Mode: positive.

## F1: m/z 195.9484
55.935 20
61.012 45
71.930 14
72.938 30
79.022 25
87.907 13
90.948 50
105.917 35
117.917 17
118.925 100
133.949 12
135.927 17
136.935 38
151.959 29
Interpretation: Likely inorganic or metal-containing ion. Estimated probability 0.80. It comes off at 1.4 min.

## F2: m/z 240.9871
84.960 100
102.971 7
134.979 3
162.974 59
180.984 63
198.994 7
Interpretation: Likely inorganic or metal-containing ion. Estimated probability 0.80. It comes off at 1.4 min.

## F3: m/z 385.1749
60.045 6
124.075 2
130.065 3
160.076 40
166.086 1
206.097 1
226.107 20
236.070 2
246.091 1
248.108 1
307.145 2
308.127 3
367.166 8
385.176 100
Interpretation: C21H25N2O5+; most likely C21H24N2O5 as [M+H]+. No structure assigned. Estimated probability 0.81. It comes off at 1.4 min.
Peak assignments: m/z 385.176 C21H25N2O5+ precursor; m/z 367.166 C21H23N2O4+ loss of H2O; m/z 307.145 C19H19N2O2+ loss of C2H6O3; m/z 236.070 C15H10NO2+ loss of C6H15NO3; m/z 226.107 C11H16NO4+ loss of C10H9NO; m/z 160.076 C10H10NO+; m/z 130.065 C9H8N+; m/z 124.075 C7H10NO+; m/z 60.045 C2H6NO+

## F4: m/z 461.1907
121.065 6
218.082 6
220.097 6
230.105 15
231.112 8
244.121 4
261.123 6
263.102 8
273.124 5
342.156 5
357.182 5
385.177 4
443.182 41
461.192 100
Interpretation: Best ion formula, uncertain: C23H29N2O8+. A better scan would help confirm this. Estimated probability 0.73. It comes off at 1.4 min.
Peak assignments: m/z 461.192 C23H29N2O8+ precursor; m/z 443.182 C23H27N2O7+ loss of H2O; m/z 385.177 C21H25N2O5+ loss of C2H4O3; m/z 357.182 C20H25N2O4+ loss of C3H4O4; m/z 342.156 C16H24NO7+ loss of C7H5NO; m/z 273.124 C15H17N2O3+ loss of C8H12O5; m/z 263.102 C13H15N2O4+ loss of C10H14O4; m/z 261.123 C14H17N2O3+; m/z 244.121 C11H18NO5+; m/z 230.105 C10H16NO5+; m/z 220.097 C12H14NO3+; m/z 218.082 C12H12NO3+; m/z 121.065 C8H9O+

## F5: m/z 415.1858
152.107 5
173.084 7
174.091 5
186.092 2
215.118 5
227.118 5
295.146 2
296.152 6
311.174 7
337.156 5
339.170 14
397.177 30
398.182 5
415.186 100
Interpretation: C22H27N2O6+; most likely C22H26N2O6 as [M+H]+. No structure assigned. Estimated probability 0.84. It comes off at 1.5 min.
Peak assignments: m/z 415.186 C22H27N2O6+ precursor; m/z 397.177 C22H25N2O5+ loss of H2O; m/z 339.170 C20H23N2O3+ loss of C2H4O3; m/z 337.156 C20H21N2O3+ loss of C2H6O3; m/z 296.152 C15H22NO5+ loss of C7H5NO; m/z 295.146 C18H19N2O2+ loss of C4H8O4; m/z 227.118 C14H15N2O+ loss of C8H12O5; m/z 215.118 C13H15N2O+; m/z 186.092 C12H12NO+; m/z 174.091 C11H12NO+; m/z 173.084 C11H11NO+•; m/z 152.107 C9H14NO+

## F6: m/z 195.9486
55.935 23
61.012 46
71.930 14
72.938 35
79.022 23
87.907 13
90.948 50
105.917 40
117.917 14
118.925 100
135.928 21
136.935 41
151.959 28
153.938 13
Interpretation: Likely inorganic or metal-containing ion. Estimated probability 0.80. It comes off at 1.5 min.

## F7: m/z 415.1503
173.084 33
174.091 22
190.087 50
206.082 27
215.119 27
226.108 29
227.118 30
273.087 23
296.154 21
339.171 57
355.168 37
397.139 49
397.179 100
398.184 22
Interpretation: Best ion formula, uncertain: C21H23N2O7+. Estimated probability 0.55. It comes off at 1.5 min.
Peak assignments: m/z 397.139 C21H21N2O6+ loss of H2O; m/z 296.154 C18H20N2O2+•; m/z 273.087 C14H13N2O4+ loss of C7H10O3; m/z 227.118 C14H15N2O+ loss of C7H8O6; m/z 226.108 C11H16NO4+ loss of C10H7NO3; m/z 215.119 C13H15N2O+; m/z 206.082 C11H12NO3+; m/z 190.087 C11H12NO2+; m/z 174.091 C11H12NO+; m/z 173.084 C11H11NO+•

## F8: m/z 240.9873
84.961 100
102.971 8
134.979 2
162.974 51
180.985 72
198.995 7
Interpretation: Likely inorganic or metal-containing ion. Estimated probability 0.80. It comes off at 1.5 min.

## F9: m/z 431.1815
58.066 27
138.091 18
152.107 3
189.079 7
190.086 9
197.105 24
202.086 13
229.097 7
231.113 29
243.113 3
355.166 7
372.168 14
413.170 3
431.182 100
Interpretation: Best ion formula, uncertain: C22H27N2O7+. Estimated probability 0.54. It comes off at 1.5 min.
Peak assignments: m/z 431.182 C22H27N2O7+ precursor; m/z 413.170 C22H25N2O6+ loss of H2O; m/z 372.168 C20H24N2O5+•; m/z 355.166 C20H23N2O4+ loss of C2H4O3; m/z 243.113 C14H15N2O2+ loss of C8H12O5; m/z 231.113 C13H15N2O2+; m/z 229.097 C13H13N2O2+; m/z 202.086 C12H12NO2+; m/z 197.105 C10H15NO3+•; m/z 190.086 C11H12NO2+; m/z 189.079 C11H11NO2+•; m/z 152.107 C9H14NO+; m/z 138.091 C8H12NO+; m/z 58.066 C3H8N+

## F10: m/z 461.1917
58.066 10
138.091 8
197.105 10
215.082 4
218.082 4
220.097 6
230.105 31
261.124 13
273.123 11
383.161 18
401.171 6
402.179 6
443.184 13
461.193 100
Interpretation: C23H29N2O8+; most likely C23H28N2O8 as [M+H]+. No structure assigned. A better scan would help confirm this. Estimated probability 0.85. It comes off at 1.5 min.
Peak assignments: m/z 461.193 C23H29N2O8+ precursor; m/z 443.184 C23H27N2O7+ loss of H2O; m/z 402.179 C21H26N2O6+•; m/z 401.171 C21H25N2O6+ loss of C2H4O2; m/z 383.161 C21H23N2O5+ loss of C2H6O3; m/z 273.123 C15H17N2O3+ loss of C8H12O5; m/z 261.124 C14H17N2O3+; m/z 230.105 C13H14N2O2+•; m/z 220.097 C12H14NO3+; m/z 218.082 C12H12NO3+; m/z 215.082 C12H11N2O2+; m/z 197.105 C10H15NO3+•; m/z 138.091 C8H12NO+; m/z 58.066 C3H8N+

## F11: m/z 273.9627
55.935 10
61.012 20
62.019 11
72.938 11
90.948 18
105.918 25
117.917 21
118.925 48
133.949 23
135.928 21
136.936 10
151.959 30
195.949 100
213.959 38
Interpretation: Likely inorganic or metal-containing ion. Estimated probability 0.80. It comes off at 1.5 min.

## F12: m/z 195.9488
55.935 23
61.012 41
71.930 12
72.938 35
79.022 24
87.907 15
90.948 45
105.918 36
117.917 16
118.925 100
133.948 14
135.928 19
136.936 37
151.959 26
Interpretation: Likely inorganic or metal-containing ion. Estimated probability 0.80. It comes off at 1.5 min.

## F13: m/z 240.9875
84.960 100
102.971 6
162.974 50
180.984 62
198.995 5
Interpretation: Likely inorganic or metal-containing ion. Estimated probability 0.80. It comes off at 1.5 min.

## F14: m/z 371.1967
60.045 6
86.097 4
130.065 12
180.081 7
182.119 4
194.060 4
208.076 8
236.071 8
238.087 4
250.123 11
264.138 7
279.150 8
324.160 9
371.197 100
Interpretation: Tentative formulas, best first: C21H27N2O4+ (score 0.54, explains 90%). If right, neutral C21H26N2O4, [M+H]+. Assuming C21H27N2O4+: fragments: 324.160 C20H22NO3+, 279.150 C18H19N2O+, 264.138 C18H18NO+, 250.123 C17H16NO+, 238.087 C15H12NO2+, 208.076 C14H10NO+, 194.060 C13H8NO+, 182.119 C10H16NO2+, 180.081 C13H10N+, 130.065 C9H8N+, 86.097 C5H12N+, 60.045 C2H6NO+. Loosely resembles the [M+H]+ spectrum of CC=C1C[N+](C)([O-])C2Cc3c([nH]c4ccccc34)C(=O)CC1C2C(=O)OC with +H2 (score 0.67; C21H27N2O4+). It comes off at 1.5 min.

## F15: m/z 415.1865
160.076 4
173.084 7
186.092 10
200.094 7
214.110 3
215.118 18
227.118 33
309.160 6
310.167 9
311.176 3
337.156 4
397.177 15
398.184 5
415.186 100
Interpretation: C22H27N2O6+; most likely C22H26N2O6 as [M+H]+. No structure assigned. Estimated probability 0.84. It comes off at 1.5 min.
Peak assignments: m/z 415.186 C22H27N2O6+ precursor; m/z 398.184 C22H26N2O5+•; m/z 397.177 C22H25N2O5+ loss of H2O; m/z 337.156 C20H21N2O3+ loss of C2H6O3; m/z 311.176 C19H23N2O2+ loss of C3H4O4; m/z 310.167 C16H24NO5+ loss of C6H3NO; m/z 309.160 C19H21N2O2+ loss of C3H6O4; m/z 227.118 C14H15N2O+ loss of C8H12O5; m/z 215.118 C13H15N2O+; m/z 214.110 C13H14N2O+•; m/z 200.094 C9H14NO4+; m/z 186.092 C12H12NO+; m/z 173.084 C11H11NO+•; m/z 160.076 C10H10NO+
Chance of each structure for C22H26N2O6 [M+H]+: COC(=O)C1(O)CC23CCC[N+]4([O-])CCC5(c6ccc7c(c6NC15CC2)OCO7)C34: 0.15; not listed: 0.85

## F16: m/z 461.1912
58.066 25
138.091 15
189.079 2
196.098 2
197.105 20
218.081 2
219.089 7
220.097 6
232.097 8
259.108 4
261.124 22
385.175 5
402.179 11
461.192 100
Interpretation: C23H29N2O8+; most likely C23H28N2O8 as [M+H]+. No structure assigned. A better scan would help confirm this. Estimated probability 0.86. It comes off at 1.5 min.
Peak assignments: m/z 461.192 C23H29N2O8+ precursor; m/z 402.179 C21H26N2O6+•; m/z 261.124 C14H17N2O3+; m/z 259.108 C14H15N2O3+; m/z 232.097 C13H14NO3+; m/z 220.097 C12H14NO3+; m/z 219.089 C12H13NO3+•; m/z 218.081 C12H12NO3+; m/z 197.105 C10H15NO3+•; m/z 196.098 C10H14NO3+; m/z 138.091 C8H12NO+; m/z 58.066 C3H8N+

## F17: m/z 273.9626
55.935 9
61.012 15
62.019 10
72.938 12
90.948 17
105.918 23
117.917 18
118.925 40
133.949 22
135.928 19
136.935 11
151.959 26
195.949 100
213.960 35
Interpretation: Likely inorganic or metal-containing ion. Estimated probability 0.80. It comes off at 1.5 min.

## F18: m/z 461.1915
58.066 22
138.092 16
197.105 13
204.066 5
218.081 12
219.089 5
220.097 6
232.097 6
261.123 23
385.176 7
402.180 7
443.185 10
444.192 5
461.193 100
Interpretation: C23H29N2O8+; most likely C23H28N2O8 as [M+H]+. No structure assigned. A better scan would help confirm this. Estimated probability 0.87. It comes off at 1.6 min.
Peak assignments: m/z 461.193 C23H29N2O8+ precursor; m/z 444.192 C23H28N2O7+•; m/z 443.185 C23H27N2O7+ loss of H2O; m/z 402.180 C21H26N2O6+•; m/z 385.176 C21H25N2O5+ loss of C2H4O3; m/z 261.123 C14H17N2O3+; m/z 232.097 C13H14NO3+; m/z 220.097 C12H14NO3+; m/z 219.089 C12H13NO3+•; m/z 218.081 C12H12NO3+; m/z 204.066 C11H10NO3+; m/z 197.105 C10H15NO3+•; m/z 138.092 C8H12NO+; m/z 58.066 C3H8N+

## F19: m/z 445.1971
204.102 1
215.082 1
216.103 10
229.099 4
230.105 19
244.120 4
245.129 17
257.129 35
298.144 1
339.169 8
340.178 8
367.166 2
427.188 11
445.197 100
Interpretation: C23H29N2O7+; most likely C23H28N2O7 as [M+H]+. No structure assigned. Estimated probability 0.87. It comes off at 1.6 min.
Peak assignments: m/z 445.197 C23H29N2O7+ precursor; m/z 427.188 C23H27N2O6+ loss of H2O; m/z 367.166 C21H23N2O4+ loss of C2H6O3; m/z 340.178 C17H26NO6+ loss of C6H3NO; m/z 339.169 C17H25NO6+•; m/z 298.144 C18H20NO3+ loss of C5H9NO4; m/z 257.129 C15H17N2O2+ loss of C8H12O5; m/z 245.129 C14H17N2O2+; m/z 244.120 C11H18NO5+; m/z 230.105 C10H16NO5+; m/z 229.099 C13H13N2O2+; m/z 216.103 C13H14NO2+; m/z 215.082 C12H11N2O2+

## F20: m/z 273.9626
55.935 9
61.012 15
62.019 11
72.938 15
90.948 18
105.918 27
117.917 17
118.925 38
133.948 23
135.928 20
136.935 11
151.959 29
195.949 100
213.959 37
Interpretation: Likely inorganic or metal-containing ion. Estimated probability 0.80. It comes off at 1.6 min.

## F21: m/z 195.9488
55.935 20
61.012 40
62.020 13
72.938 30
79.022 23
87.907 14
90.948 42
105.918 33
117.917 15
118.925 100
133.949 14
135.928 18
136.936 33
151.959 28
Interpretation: Likely inorganic or metal-containing ion. Estimated probability 0.80. It comes off at 1.6 min.

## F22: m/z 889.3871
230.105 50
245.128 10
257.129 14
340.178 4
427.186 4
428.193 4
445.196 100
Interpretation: C46H57N4O14+; most likely C23H28N2O7 as [2M+H]+. No structure assigned. This ion alone may not settle the call. Estimated probability 0.78. It comes off at 1.6 min.
Peak assignments: m/z 340.178 C17H26NO6+; m/z 257.129 C15H17N2O2+; m/z 245.128 C14H17N2O2+; m/z 230.105 C10H16NO5+

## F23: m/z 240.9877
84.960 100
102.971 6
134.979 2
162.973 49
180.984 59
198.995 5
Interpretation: Likely inorganic or metal-containing ion. Estimated probability 0.80. It comes off at 1.6 min.

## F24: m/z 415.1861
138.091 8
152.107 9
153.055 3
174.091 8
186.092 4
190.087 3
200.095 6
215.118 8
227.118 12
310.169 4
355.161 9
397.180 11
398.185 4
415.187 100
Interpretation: C22H27N2O6+; most likely C22H26N2O6 as [M+H]+. No structure assigned. Estimated probability 0.81. It comes off at 1.6 min.
Peak assignments: m/z 415.187 C22H27N2O6+ precursor; m/z 397.180 C22H25N2O5+ loss of H2O; m/z 310.169 C19H22N2O2+•; m/z 227.118 C14H15N2O+ loss of C8H12O5; m/z 215.118 C13H15N2O+; m/z 200.095 C12H12N2O+•; m/z 190.087 C11H12NO2+; m/z 186.092 C12H12NO+; m/z 174.091 C11H12NO+; m/z 153.055 C8H9O3+; m/z 152.107 C9H14NO+; m/z 138.091 C8H12NO+
Chance of each structure for C22H26N2O6 [M+H]+: COC(=O)C1(O)CC23CCC[N+]4([O-])CCC5(c6ccc7c(c6NC15CC2)OCO7)C34: 0.15; not listed: 0.85

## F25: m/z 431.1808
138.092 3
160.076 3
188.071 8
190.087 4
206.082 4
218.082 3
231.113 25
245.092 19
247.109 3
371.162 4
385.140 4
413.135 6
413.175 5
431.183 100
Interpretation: Best ion formula, uncertain: C22H27N2O7+. Estimated probability 0.67. It comes off at 1.6 min.
Peak assignments: m/z 431.183 C22H27N2O7+ precursor; m/z 413.175 C22H25N2O6+ loss of H2O; m/z 385.140 C20H21N2O6+ loss of C2H6O; m/z 371.162 C20H23N2O5+ loss of C2H4O2; m/z 247.109 C13H15N2O3+ loss of C9H12O4; m/z 245.092 C13H13N2O3+ loss of C9H14O4; m/z 231.113 C13H15N2O2+; m/z 218.082 C12H12NO3+; m/z 206.082 C11H12NO3+; m/z 190.087 C11H12NO2+; m/z 188.071 C11H10NO2+; m/z 160.076 C10H10NO+; m/z 138.092 C8H12NO+

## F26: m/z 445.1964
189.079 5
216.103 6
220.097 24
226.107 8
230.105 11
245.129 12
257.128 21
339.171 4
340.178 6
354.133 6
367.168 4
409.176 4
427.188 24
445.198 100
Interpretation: C23H29N2O7+; most likely C23H28N2O7 as [M+H]+. No structure assigned. Estimated probability 0.84. It comes off at 1.6 min.
Peak assignments: m/z 445.198 C23H29N2O7+ precursor; m/z 427.188 C23H27N2O6+ loss of H2O; m/z 409.176 C23H25N2O5+ loss of 2 H2O; m/z 367.168 C21H23N2O4+ loss of C2H6O3; m/z 354.133 C20H20NO5+ loss of C3H9NO2; m/z 340.178 C17H26NO6+ loss of C6H3NO; m/z 339.171 C20H23N2O3+ loss of C3H6O4; m/z 257.128 C15H17N2O2+ loss of C8H12O5; m/z 245.129 C14H17N2O2+; m/z 230.105 C10H16NO5+; m/z 226.107 C11H16NO4+; m/z 220.097 C12H14NO3+; m/z 216.103 C13H14NO2+; m/z 189.079 C11H11NO2+•

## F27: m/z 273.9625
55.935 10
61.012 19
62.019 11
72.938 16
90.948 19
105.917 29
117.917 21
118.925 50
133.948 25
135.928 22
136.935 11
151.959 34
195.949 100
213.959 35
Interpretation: Likely inorganic or metal-containing ion. Estimated probability 0.80. It comes off at 1.6 min.

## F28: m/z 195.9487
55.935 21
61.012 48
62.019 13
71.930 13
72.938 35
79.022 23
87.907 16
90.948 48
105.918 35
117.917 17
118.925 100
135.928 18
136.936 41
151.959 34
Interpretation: Likely inorganic or metal-containing ion. Estimated probability 0.80. It comes off at 1.6 min.

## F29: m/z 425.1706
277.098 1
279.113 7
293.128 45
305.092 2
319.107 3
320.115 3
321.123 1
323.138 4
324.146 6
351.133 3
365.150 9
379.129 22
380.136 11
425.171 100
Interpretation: Best ion formula, uncertain: C23H25N2O6+. Estimated probability 0.75. It comes off at 1.6 min.
Peak assignments: m/z 425.171 C23H25N2O6+ precursor; m/z 380.136 C21H20N2O5+•; m/z 379.129 C21H19N2O5+ loss of C2H6O; m/z 365.150 C21H21N2O4+ loss of C2H4O2; m/z 320.115 C16H18NO6+ loss of C7H7N; m/z 319.107 C19H15N2O3+ loss of C4H10O3; m/z 293.128 C18H17N2O2+ loss of C5H8O4; m/z 279.113 C17H15N2O2+ loss of C6H10O4

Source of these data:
Sample origin: Tabernaemontana coffeoides
MS platform: Q Exactive
Study design: A toy ecometabolomics dataset of leaf extracts from many tropical plant species, each species sampled once or twice. It was built for a workshop on synthesising plant metabolomics with biodiversity and ecology. There is no treatment contrast.
Preparation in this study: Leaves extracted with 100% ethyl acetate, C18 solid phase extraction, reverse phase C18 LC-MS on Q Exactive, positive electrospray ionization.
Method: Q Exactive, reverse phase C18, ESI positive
Material: leaves
Extract: ethyl acetate (100%)
Data set: sdiv ecometabolomics toydataset
MassIVE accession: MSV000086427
